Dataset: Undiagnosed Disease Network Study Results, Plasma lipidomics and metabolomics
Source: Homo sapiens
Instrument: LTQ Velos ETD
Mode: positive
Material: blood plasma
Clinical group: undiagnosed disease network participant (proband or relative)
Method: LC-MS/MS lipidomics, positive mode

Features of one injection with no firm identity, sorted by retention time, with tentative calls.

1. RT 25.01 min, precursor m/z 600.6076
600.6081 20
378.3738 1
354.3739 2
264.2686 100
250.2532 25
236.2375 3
Ion formula probably C41H78NO+. This ion alone may not settle the call.
Annotated peaks: 600.6081: C41H78NO+ precursor; 264.2686: C18H34N+; 250.2532: C17H32N+

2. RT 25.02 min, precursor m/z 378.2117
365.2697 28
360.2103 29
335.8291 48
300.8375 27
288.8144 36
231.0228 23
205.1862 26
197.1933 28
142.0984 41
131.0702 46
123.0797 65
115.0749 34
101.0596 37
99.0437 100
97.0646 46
Ion formula probably C17H32NO8+. The call may need more than this one scan.
Annotated peaks: 131.0702: C6H11O3+; 123.0797: C8H11O+; 115.0749: C6H11O2+; 101.0596: C5H9O2+; 99.0437: C5H7O2+; 97.0646: C6H9O+

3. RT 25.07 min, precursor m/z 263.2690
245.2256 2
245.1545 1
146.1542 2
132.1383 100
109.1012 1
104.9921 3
Ion formula probably C14H35N2O2+.
Annotated peaks: 132.1383: C7H18NO+

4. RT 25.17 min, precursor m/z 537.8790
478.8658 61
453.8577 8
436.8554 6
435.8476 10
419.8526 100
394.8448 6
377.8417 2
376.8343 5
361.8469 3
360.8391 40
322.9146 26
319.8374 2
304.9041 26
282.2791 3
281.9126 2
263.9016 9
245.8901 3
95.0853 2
Likely inorganic or metal-containing ion.

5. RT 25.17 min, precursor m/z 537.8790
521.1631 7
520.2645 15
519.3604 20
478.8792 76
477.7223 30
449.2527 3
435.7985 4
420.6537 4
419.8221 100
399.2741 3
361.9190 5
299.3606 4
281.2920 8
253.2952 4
Likely inorganic or metal-containing ion. A better scan would help confirm this.

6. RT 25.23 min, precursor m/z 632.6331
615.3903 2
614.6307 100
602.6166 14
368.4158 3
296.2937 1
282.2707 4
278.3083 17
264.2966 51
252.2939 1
Likely inorganic or metal-containing ion.

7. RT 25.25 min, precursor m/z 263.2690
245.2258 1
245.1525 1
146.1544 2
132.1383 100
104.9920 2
Ion formula probably C14H35N2O2+.
Annotated peaks: 132.1383: C7H18NO+

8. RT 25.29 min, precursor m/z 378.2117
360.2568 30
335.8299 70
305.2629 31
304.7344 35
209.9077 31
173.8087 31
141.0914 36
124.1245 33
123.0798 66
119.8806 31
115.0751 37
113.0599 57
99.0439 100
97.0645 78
Ion formula probably C17H32NO8+. A better scan would help confirm this.
Possible structures for C17H28O8 [M+NH4]+ (probability): CC(=O)OCC1OC(OCCCCC(=O)O)C(C)C(C)C1OC(C)=O, p=18%; CCCC(=O)OCC1OC(OC)C(OC(=O)CCC(=O)O)C(C)C1C, p=3%; CC(=O)OCC1OC(OCCCCC(=O)O)C(OC(C)=O)C(C)C1C, p=3%; not listed, p=76%
Annotated peaks: 141.0914: C8H13O2+; 123.0798: C8H11O+; 115.0751: C6H11O2+; 113.0599: C6H9O2+; 99.0439: C5H7O2+; 97.0645: C6H9O+

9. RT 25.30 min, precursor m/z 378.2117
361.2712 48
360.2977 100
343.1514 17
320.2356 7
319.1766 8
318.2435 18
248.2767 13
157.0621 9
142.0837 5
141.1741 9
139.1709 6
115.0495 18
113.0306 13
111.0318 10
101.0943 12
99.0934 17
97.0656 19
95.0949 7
Ion formula probably C17H32NO8+. A better scan would help confirm this.

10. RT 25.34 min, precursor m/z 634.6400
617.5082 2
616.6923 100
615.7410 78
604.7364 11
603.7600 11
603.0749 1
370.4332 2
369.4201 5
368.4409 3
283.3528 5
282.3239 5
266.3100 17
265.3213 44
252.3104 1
Ion formula probably C42H82NO2+. The selected precursor is its M+2 isotope peak.

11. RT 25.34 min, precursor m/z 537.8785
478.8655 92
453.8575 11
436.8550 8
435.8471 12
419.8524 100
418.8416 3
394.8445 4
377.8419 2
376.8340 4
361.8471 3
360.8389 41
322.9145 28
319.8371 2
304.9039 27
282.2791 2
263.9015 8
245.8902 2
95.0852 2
Likely inorganic or metal-containing ion.

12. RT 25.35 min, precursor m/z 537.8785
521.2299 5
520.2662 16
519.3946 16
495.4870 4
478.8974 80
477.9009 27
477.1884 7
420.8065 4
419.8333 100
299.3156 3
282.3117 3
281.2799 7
Likely inorganic or metal-containing ion.

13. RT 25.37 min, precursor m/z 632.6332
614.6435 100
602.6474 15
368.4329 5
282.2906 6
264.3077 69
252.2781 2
The ion is C42H82NO2+. A better scan would help confirm this. Some main peaks are unassigned, so the spectrum may be mixed.

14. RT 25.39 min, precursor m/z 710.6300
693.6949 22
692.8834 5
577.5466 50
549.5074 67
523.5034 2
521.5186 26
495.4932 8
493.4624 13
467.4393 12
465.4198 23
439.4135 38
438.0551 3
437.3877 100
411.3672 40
Ion formula probably C43H84NO6+. A better scan would help confirm this.
Annotated peaks: 493.4624: C32H61O3+; 439.4135: C28H55O3+

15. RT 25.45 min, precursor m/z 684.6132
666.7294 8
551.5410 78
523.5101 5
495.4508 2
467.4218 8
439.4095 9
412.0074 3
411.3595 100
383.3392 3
Ion formula probably C41H82NO6+.
